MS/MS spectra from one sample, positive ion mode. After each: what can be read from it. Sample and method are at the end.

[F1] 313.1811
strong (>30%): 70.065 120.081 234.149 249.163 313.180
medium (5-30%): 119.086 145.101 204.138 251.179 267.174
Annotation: Neutral losses: CH2O2 to 267.174. By mass alone: 145.101 C11H13+, 120.081 C8H10N+, 70.065 C4H8N+. Often a marker: 120.081 (phenylalanine immonium), 70.065 (proline immonium); isomers are possible. Formula: undetermined. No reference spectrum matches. Eluted at 2.6 min.

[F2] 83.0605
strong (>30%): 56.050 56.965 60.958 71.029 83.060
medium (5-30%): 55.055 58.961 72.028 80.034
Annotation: Neutral losses: HCN to 56.050. Composition C4H7N2+; not identified further. A better scan would help confirm this. Some main peaks are unassigned, so the spectrum may be mixed. Eluted at 2.6 min.

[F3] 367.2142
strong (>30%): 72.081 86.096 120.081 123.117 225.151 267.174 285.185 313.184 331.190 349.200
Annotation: Neutral losses: 3 H2O to 313.184. By mass alone: 123.117 C9H15+, 86.096 C5H12N+, 72.081 C4H10N+. Often a marker: 86.096 (leucine or isoleucine immonium); isomers are possible. Formula: undetermined. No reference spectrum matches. Eluted at 2.7 min.

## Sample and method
Source: Mus musculus
Acquired on: Q-Exactive
Preparation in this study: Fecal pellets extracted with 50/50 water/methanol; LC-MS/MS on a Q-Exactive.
Run details: time: collection 7; setting: On counter; treatment: room air control; material: feces; latitude and longitude as deposited: 32.84 N, 117.26 W; cage: 4; extract: 50/50 water/methanol; dose: 8 weeks; genotype: LDLR knockout; medium: high-fat diet
Title: Mouse Fecal Metabolites
